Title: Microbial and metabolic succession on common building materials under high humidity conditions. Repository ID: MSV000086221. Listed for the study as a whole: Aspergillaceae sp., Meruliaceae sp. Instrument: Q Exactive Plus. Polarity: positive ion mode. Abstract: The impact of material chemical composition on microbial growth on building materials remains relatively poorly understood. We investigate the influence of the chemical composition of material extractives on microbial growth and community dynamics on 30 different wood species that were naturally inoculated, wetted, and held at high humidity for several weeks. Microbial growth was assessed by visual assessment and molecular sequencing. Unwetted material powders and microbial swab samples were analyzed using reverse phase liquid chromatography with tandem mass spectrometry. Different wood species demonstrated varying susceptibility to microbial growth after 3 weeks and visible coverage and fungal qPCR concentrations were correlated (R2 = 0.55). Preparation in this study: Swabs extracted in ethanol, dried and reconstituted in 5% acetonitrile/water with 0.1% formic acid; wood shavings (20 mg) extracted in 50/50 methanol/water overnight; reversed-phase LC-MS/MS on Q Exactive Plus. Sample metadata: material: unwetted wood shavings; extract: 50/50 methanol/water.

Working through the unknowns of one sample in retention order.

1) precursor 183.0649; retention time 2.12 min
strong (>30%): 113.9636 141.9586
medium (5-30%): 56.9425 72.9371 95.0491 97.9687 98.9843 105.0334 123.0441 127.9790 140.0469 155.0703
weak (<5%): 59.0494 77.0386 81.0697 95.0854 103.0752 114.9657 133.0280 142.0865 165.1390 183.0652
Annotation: Likely formula C9H10O4 ([M+H]+, ion C9H11O4+). Some main peaks are unassigned, so the spectrum may be mixed.

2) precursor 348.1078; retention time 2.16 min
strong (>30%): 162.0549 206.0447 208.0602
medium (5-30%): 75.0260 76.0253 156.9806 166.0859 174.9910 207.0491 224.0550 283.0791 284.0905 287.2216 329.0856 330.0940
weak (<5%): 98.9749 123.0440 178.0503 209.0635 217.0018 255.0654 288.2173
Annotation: Likely formula C17H17NO7 ([M+H]+, ion C17H18NO7+). Estimated probability 0.85.
Fragment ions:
284.0905 C16H14NO4+ (CH2O2 + H2O lost)
255.0654 C15H11O4+ (C2H7NO3 lost)
224.0550 C10H10NO5+
208.0602 C10H10NO4+
206.0447 C10H8NO4+
178.0503 C9H8NO3+
166.0859 C9H12NO2+
162.0549 C9H8NO2+
123.0440 C7H7O2+

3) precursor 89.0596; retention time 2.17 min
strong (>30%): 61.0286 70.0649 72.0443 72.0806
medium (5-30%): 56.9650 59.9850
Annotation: Losses from the precursor: C2H4 to 61.0286. By mass alone: 61.0286 C2H5O2+.

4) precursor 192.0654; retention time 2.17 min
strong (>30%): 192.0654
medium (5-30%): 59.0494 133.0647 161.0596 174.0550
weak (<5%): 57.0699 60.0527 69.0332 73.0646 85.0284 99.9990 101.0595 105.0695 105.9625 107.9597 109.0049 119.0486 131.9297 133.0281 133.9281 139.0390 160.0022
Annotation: Best ion formula, uncertain: C10H10NO3+. May be an in-source fragment.

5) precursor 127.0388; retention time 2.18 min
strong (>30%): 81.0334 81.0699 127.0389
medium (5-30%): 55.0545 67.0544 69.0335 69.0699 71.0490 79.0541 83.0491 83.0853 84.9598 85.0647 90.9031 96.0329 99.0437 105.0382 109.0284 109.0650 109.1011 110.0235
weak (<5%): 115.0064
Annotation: The ion is C6H7O3+.

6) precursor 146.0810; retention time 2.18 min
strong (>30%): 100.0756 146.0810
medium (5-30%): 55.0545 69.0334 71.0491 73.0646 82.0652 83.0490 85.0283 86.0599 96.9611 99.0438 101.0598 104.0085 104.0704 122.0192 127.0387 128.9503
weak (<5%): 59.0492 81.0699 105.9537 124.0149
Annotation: Likely formula C6H11NO3 ([M+H]+, ion C6H12NO3+). Class: Carboxylic acids and derivatives. Estimated probability 0.90.
Possible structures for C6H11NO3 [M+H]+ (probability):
CN1CC(O)CC1C(=O)O: 0.06
O=C(O)C1CCC(O)CN1: 0.06
other: 0.88
Fragment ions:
146.0810 C6H12NO3+ precursor
104.0704 C4H10NO2+ (C2H2O lost)
101.0598 C5H9O2+ (CH3NO lost)
100.0756 C5H10NO+ (CH2O2 lost)
99.0438 C5H7O2+ (CH5NO lost)
86.0599 C4H8NO+ (C2H4O2 lost)
85.0283 C4H5O2+ (C2H7NO lost)
83.0490 C5H7O+ (CH5NO2 lost)
82.0652 C5H8N+ (CH2O2 + H2O lost)
73.0646 C4H9O+ (C2H3NO2 lost)
71.0491 C4H7O+ (C2H5NO2 lost)
69.0334 C4H5O+ (C2H7NO2 lost)
59.0492 C3H7O+ (C3H5NO2 lost)
55.0545 C4H7+ (C2H5NO3 lost)

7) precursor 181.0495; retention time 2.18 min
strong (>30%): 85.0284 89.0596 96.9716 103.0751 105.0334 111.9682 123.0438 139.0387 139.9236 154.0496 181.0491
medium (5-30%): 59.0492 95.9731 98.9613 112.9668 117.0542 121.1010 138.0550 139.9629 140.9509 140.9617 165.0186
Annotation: Likely formula C9H8O4 ([M+H]+, ion C9H9O4+).

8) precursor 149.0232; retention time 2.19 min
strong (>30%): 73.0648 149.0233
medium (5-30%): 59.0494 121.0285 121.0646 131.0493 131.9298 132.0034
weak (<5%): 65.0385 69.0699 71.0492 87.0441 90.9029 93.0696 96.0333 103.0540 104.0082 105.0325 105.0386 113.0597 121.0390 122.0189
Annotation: Best ion formula, uncertain: C8H5O3+. May be an in-source fragment.

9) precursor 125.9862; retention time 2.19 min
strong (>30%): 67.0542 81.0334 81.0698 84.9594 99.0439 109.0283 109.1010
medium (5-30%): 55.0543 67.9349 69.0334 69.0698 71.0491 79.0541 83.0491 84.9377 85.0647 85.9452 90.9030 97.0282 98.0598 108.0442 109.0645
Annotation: Unassigned.

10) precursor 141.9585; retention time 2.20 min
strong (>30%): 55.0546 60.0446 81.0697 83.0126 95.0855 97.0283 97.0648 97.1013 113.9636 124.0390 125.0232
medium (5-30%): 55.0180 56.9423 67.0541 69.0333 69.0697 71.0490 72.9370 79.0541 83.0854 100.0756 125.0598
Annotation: Likely iron adduct ion: FeC3H4NO2+. Estimated probability 0.97.

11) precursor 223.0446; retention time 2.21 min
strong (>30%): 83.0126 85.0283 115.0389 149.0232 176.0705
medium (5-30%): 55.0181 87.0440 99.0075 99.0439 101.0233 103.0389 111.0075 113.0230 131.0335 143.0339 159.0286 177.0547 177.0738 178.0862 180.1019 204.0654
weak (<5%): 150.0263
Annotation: Likely formula C7H10O8 ([M+H]+, ion C7H11O8+).

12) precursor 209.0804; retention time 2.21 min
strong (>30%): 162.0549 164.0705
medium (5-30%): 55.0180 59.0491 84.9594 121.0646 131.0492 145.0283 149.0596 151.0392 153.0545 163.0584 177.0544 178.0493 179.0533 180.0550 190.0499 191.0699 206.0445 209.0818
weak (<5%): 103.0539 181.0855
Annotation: The ion is C11H13O4+. Some main peaks are unassigned, so the spectrum may be mixed.

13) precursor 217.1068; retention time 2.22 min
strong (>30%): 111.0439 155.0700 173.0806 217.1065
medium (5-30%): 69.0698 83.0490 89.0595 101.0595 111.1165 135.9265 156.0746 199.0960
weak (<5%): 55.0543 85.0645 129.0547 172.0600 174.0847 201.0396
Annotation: [M+H]+ of C10H16O5; best candidate, uncertain: Lactone G (AA-DEG), O=C1CCCCC(=O)OCCOCCO1. Estimated probability 0.61.
Possible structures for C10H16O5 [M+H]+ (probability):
Lactone G (AA-DEG), O=C1CCCCC(=O)OCCOCCO1: 0.61
other: 0.39
Fragment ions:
217.1065 C10H17O5+ precursor
199.0960 C10H15O4+ (H2O lost)
173.0806 C8H13O4+ (C2H4O lost)
155.0700 C8H11O3+ (C2H6O2 lost)
111.1165 C8H15+
111.0439 C6H7O2+
101.0595 C5H9O2+
89.0595 C4H9O2+
83.0490 C5H7O+
69.0698 C5H9+
55.0543 C4H7+

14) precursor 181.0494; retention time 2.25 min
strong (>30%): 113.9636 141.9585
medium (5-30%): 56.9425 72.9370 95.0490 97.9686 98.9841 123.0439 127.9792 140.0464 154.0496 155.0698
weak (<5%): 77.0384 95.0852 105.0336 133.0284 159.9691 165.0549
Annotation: The ion is C9H9O4+. This scan alone may not settle the call. Some main peaks are unassigned, so the spectrum may be mixed.

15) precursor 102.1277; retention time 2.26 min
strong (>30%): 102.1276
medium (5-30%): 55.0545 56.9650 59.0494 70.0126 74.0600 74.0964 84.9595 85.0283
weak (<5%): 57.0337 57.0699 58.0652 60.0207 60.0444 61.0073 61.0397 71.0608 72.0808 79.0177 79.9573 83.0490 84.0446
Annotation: The ion is C6H16N+.

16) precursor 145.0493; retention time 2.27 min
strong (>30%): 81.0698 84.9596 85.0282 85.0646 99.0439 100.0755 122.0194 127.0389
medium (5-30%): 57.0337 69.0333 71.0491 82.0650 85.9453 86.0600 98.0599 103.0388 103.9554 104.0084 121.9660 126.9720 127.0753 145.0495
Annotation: Best ion formula, uncertain: C6H9O4+.

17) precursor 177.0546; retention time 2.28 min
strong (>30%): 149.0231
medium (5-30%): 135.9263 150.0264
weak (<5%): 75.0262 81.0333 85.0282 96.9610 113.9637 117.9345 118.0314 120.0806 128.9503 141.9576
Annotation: [M+H-H2O]+ of C10H10O4; probably Monoethyl phthalate, CCOC(=O)c1ccccc1C(=O)O or a near isomer. Estimated probability 0.80.
Possible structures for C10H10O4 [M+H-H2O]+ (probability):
Monoethyl phthalate, CCOC(=O)c1ccccc1C(=O)O: 0.37
other: 0.63
Fragment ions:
149.0231 C8H5O3+ (C2H4 lost)

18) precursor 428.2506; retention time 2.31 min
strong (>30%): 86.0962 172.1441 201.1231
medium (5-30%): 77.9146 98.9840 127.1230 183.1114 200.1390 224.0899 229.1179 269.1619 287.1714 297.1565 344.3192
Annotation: Best ion formula, uncertain: C19H34N5O6+. Estimated probability 0.51.
Fragment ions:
287.1714 C12H23N4O4+
229.1179 C10H17N2O4+
201.1231 C9H17N2O3+
200.1390 C9H18N3O2+
172.1441 C8H18N3O+
127.1230 C7H15N2+
86.0962 C5H12N+

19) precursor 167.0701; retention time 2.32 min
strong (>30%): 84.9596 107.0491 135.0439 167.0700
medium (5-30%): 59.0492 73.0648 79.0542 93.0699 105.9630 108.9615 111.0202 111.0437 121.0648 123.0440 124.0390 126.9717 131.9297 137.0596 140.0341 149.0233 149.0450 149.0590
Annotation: Likely formula C9H10O3 ([M+H]+, ion C9H11O3+).

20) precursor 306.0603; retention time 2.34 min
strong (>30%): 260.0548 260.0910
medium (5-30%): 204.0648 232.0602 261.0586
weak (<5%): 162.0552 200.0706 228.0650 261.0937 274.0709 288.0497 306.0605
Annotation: Best ion formula, uncertain: C14H12NO7+. Estimated probability 0.81.
Fragment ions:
306.0605 C14H12NO7+ precursor
288.0497 C14H10NO6+ (H2O lost)
260.0548 C13H10NO5+ (CH2O2 lost)
232.0602 C12H10NO4+ (C2H2O3 lost)
228.0650 C13H10NO3+ (CH2O4 lost)
204.0648 C11H10NO3+

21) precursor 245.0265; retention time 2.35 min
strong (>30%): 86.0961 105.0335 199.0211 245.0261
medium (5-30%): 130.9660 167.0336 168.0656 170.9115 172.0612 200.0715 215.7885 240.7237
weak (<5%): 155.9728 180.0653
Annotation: Losses from the precursor: CH2O2 to 199.0211.

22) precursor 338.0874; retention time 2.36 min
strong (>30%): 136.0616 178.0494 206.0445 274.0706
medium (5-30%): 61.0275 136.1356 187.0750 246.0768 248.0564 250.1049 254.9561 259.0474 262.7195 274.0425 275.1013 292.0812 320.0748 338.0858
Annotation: Likely formula C15H15NO8 ([M+H]+, ion C15H16NO8+). This scan alone may not settle the call. Estimated probability 0.82.
Fragment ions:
338.0858 C15H16NO8+ precursor
320.0748 C15H14NO7+ (H2O lost)
292.0812 C14H14NO6+ (CH2O2 lost)
274.0706 C14H12NO5+ (CH2O2 + H2O lost)
259.0474 C13H9NO5+•
246.0768 C13H12NO4+ (C2H4O4 lost)
206.0445 C10H8NO4+
187.0750 C12H11O2+
178.0494 C9H8NO3+
61.0275 C2H5O2+
